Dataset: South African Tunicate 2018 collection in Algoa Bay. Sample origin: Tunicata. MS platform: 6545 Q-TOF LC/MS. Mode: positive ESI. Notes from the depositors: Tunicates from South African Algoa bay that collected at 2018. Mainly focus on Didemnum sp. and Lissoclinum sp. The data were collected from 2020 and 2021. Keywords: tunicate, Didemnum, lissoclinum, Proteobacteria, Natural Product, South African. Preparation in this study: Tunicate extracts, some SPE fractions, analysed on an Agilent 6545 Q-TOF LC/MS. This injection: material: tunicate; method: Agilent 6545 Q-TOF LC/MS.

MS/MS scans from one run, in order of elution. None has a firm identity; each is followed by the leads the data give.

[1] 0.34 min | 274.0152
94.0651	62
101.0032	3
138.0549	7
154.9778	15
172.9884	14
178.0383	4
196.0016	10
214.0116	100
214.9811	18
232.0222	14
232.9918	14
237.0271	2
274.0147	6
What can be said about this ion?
Tentative formulas, best first: C11H9NNaO4S+ (86% of fragment height).

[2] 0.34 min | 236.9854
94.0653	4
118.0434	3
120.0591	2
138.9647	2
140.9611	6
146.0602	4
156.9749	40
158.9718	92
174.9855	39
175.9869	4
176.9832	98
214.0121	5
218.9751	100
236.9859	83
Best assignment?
Reads as inorganic or metal-containing ion.

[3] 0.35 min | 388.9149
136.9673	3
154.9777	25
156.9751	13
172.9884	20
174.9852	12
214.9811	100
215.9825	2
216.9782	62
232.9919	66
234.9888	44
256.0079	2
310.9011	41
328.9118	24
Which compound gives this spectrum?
Reads as inorganic or metal-containing ion.

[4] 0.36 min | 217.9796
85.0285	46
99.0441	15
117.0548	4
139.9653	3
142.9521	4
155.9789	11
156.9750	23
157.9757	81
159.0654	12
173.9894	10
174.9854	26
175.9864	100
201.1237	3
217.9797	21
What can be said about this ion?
Reads as inorganic or metal-containing ion.

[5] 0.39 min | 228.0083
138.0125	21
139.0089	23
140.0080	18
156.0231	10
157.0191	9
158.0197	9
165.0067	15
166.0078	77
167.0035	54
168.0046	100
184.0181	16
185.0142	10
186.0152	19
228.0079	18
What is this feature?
Precursor loses CO2 to 184.0181. Tentative formulas, best first: C7H6N3O4S+ (74% of fragment height).

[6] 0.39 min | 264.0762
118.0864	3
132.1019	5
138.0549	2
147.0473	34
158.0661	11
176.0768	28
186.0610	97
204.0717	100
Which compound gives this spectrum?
No confident match or formula.

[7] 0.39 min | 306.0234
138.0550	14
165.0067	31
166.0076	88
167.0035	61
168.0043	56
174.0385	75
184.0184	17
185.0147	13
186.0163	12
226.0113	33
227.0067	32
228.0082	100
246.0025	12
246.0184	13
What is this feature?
Precursor loses C2H4O2 to 246.0025.

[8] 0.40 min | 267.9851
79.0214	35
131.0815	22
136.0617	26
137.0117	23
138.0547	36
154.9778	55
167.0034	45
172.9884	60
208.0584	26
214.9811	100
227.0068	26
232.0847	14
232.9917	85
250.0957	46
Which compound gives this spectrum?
Unassigned.
